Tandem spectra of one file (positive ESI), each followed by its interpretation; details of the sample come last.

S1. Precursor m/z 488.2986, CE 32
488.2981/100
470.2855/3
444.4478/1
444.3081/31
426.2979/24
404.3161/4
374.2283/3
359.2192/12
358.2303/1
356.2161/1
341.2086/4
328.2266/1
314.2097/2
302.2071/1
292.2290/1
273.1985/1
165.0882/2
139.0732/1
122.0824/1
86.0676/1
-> Ion C26H43NNaO6+, likely [M+Na]+ of C26H43NO6; structure open. Eluted at 581 s.
Fragment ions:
165.0882 C8H14NaO2+
314.2097 C18H29NNaO2+ loss of C8H14O4
328.2266 C21H30NO2+ loss of C5H13NaO4
341.2086 C20H30NaO3+ loss of C6H13NO3
359.2192 C20H32NaO4+ loss of C6H11NO2
404.3161 C25H42NO3+ loss of CHNaO3
426.2979 C25H41NNaO3+ loss of CH2O3
444.3081 C25H43NNaO4+ loss of CO2
488.2981 precursor

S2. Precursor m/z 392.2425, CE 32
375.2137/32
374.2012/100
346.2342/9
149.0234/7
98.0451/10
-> Tentative composition C22H34NO5+. This ion alone may not settle the call. The spectrum may be mixed. Eluted at 582 s.

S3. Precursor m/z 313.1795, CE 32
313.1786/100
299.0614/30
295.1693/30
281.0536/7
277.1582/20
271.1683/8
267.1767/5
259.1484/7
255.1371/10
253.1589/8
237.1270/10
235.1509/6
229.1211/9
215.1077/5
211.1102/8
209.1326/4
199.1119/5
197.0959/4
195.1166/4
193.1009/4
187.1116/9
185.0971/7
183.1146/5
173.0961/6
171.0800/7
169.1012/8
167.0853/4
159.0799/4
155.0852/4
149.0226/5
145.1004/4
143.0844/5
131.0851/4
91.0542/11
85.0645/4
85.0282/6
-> Losses from the precursor: H2O to 295.1693, 2 H2O to 277.1582, C2H2O to 271.1683, C2H4O2 to 253.1589. By mass alone: 169.1012 C13H13+, 155.0852 C12H11+, 131.0851 C10H11+, 91.0542 C7H7+, 85.0645 C5H9O+, 85.0282 C4H5O2+. Commonly read as 91.0542 (benzyl or tropylium), though other structures fit. No confident formula. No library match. Eluted at 580 s.

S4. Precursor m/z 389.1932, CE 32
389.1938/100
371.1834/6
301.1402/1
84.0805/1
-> Tentative composition C20H30NaO6+. Eluted at 578 s.
Fragment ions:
301.1402 C16H22NaO4+ loss of C4H8O2
371.1834 C20H28NaO5+ loss of H2O
389.1938 precursor

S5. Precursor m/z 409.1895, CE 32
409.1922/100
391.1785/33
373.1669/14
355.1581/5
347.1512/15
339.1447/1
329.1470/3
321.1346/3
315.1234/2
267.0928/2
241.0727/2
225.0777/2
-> Reads as metal adduct ion. Eluted at 579 s.

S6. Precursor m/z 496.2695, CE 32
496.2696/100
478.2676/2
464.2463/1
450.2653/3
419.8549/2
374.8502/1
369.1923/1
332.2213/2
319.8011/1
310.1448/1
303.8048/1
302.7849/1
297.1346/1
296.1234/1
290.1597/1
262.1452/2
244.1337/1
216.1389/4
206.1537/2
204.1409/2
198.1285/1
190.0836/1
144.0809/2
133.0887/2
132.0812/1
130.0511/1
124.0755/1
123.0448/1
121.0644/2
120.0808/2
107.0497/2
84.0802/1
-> Tentative composition C29H38NO6+. Eluted at 578 s.
Fragment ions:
84.0802 C5H10N+
107.0497 C7H7O+
120.0808 C8H10N+
121.0644 C8H9O+
123.0448 C7H7O2+
124.0755 C7H10NO+
132.0812 C9H10N+
144.0809 C10H10N+
198.1285 C14H16N+
206.1537 C13H20NO+
216.1389 C14H18NO+
244.1337 C15H18NO2+
290.1597 C13H24NO6+
310.1448 C19H20NO3+ loss of C10H18O3
332.2213 C20H30NO3+ loss of C9H8O3
450.2653 C28H36NO4+ loss of CH2O2
496.2696 precursor

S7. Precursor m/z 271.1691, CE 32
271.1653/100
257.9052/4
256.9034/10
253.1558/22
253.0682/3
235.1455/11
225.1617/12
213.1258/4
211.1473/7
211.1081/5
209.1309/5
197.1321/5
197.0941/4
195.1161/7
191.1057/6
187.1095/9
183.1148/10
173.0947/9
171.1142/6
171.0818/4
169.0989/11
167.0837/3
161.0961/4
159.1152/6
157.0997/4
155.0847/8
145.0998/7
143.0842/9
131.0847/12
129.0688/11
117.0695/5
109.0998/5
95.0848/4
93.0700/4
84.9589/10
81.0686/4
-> Losses from the precursor: C2H4O2 to 211.1473. By mass alone: 117.0695 C9H9+, 93.0700 C7H9+. No confident formula. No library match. Eluted at 580 s.

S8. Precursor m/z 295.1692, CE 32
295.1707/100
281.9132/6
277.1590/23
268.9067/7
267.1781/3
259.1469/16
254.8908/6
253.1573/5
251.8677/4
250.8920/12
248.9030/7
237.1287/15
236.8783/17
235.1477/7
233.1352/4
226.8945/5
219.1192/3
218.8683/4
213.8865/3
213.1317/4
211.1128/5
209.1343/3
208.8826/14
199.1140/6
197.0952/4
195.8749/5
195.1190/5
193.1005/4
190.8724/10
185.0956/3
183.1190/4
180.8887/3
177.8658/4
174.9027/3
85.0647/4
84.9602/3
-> Tentative composition C20H23O2+. The spectrum may be mixed. Eluted at 579 s.

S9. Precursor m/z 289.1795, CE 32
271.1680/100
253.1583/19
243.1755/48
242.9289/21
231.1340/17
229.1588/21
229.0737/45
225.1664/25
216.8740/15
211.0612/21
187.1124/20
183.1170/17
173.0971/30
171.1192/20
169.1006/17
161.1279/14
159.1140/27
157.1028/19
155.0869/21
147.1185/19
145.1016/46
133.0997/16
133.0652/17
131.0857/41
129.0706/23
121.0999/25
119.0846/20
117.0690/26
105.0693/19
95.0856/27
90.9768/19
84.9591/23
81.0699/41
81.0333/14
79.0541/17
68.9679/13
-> Losses from the precursor: 2 H2O to 253.1583, C2H4O2 to 229.1588. By mass alone: 145.1016 C11H13+, 131.0857 C10H11+, 95.0856 C7H11+, 81.0699 C6H9+, 81.0333 C5H5O+, 79.0541 C6H7+. No confident formula. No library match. Eluted at 580 s.

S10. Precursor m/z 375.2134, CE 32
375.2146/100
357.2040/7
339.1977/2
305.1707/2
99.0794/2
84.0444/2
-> The ion is C20H32NaO5+. This ion alone may not settle the call. Eluted at 578 s.

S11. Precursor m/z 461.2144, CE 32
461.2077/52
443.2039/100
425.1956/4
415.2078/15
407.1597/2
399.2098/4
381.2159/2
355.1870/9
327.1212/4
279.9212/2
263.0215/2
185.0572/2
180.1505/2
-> Losses from the precursor: H2O to 443.2039. No confident formula. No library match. Eluted at 580 s.

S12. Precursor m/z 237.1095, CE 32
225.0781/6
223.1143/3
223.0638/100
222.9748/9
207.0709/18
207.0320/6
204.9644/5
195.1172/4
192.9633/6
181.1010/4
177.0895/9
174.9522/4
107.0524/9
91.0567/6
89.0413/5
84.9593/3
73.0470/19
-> Reads as siloxane background ion. The spectrum may be mixed. Eluted at 580 s.

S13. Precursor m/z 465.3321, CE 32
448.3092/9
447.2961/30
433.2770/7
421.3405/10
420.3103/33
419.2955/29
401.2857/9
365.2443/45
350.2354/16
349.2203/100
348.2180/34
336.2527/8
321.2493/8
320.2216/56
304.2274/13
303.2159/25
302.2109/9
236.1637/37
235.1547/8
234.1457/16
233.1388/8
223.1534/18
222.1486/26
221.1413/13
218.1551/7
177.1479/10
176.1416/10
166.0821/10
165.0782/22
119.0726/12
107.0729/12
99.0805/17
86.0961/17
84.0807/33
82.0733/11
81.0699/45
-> Tentative composition C26H45N2O5+. The spectrum may be mixed. Eluted at 578 s.
Fragment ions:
81.0699 C6H9+
84.0807 C5H10N+
86.0961 C5H12N+
99.0805 C6H11O+
107.0729 C7H9N+•
119.0726 C8H9N+•
165.0782 C9H11NO2+•
177.1479 C9H21O3+
218.1551 C14H20NO+
222.1486 C13H20NO2+
223.1534 C10H23O5+
233.1388 C11H21O5+
235.1547 C11H23O5+
302.2109 C19H28NO2+ loss of C7H17NO3
303.2159 C16H31O5+ loss of C10H14N2
304.2274 C19H30NO2+ loss of C7H15NO3
320.2216 C19H30NO3+ loss of C7H15NO2
336.2527 C20H34NO3+ loss of C6H11NO2
348.2180 C20H30NO4+ loss of C6H15NO
350.2354 C23H30N2O+•
365.2443 C20H33N2O4+ loss of C6H12O
420.3103 C25H42NO4+ loss of CH3NO

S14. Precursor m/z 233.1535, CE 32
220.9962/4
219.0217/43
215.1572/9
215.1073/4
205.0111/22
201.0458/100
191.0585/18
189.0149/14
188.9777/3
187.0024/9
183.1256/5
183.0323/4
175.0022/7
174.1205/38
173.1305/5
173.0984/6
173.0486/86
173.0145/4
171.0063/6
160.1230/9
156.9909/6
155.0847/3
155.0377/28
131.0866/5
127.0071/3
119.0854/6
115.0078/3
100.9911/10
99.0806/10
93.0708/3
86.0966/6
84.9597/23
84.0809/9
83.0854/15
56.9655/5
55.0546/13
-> The ion is C15H21O2+. This scan alone may not settle the call. Much of the strong signal is not assigned to this ion. The spectrum may be mixed. Eluted at 579 s.

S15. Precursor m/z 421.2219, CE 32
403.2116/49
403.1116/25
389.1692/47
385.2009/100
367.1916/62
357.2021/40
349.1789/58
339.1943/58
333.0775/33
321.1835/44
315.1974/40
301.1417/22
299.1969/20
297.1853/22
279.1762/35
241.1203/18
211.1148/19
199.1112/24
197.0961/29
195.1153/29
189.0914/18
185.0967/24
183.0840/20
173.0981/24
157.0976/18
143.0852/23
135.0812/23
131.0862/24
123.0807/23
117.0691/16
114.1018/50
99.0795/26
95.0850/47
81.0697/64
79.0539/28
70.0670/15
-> Losses from the precursor: H2O to 403.2116, 2 H2O to 385.2009, 3 H2O to 367.1916. By mass alone: 157.0976 C7H13N2O2+, 143.0852 C11H11+, 131.0862 C10H11+, 123.0807 C8H11O+, 95.0850 C7H11+, 81.0697 C6H9+, 79.0539 C6H7+. No confident formula. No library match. Eluted at 580 s.

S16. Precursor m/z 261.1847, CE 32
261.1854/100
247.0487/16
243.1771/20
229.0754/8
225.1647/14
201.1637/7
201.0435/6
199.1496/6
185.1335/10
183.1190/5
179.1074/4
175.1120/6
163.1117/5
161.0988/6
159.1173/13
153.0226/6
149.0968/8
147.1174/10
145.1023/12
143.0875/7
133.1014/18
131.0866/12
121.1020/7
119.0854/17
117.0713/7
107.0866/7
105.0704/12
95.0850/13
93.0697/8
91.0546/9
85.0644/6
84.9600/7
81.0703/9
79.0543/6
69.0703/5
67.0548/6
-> The ion is C17H25O2+. The spectrum may be mixed. Eluted at 580 s.
Fragment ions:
67.0548 C5H7+ loss of C12H18O2
69.0703 C5H9+ loss of C12H16O2
79.0543 C6H7+ loss of C11H18O2
81.0703 C6H9+ loss of C11H16O2
85.0644 C5H9O+ loss of C12H16O
91.0546 C7H7+ loss of C10H18O2
93.0697 C7H9+ loss of C10H16O2
95.0850 C7H11+ loss of C10H14O2
105.0704 C8H9+ loss of C9H16O2
107.0866 C8H11+ loss of C9H14O2
119.0854 C9H11+ loss of C8H14O2
121.1020 C9H13+ loss of C8H12O2
131.0866 C10H11+ loss of C7H14O2
133.1014 C10H13+ loss of C7H12O2
145.1023 C11H13+ loss of C6H12O2
147.1174 C11H15+ loss of C6H10O2
149.0968 C10H13O+ loss of C7H12O
159.1173 C12H15+ loss of C5H10O2
163.1117 C11H15O+ loss of C6H10O
175.1120 C12H15O+ loss of C5H10O
179.1074 C11H15O2+ loss of C6H10
185.1335 C14H17+ loss of C3H8O2
201.1637 C15H21+ loss of C2H4O2
225.1647 C17H21+ loss of 2 H2O
261.1854 precursor

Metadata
Sample origin: Homo sapiens
Mass spectrometer: Thermo Q Exactive HF-X Orbitrap
Material: seminal plasma
Birth outcome: Not-live birth
Clinical group: normal semen quality
This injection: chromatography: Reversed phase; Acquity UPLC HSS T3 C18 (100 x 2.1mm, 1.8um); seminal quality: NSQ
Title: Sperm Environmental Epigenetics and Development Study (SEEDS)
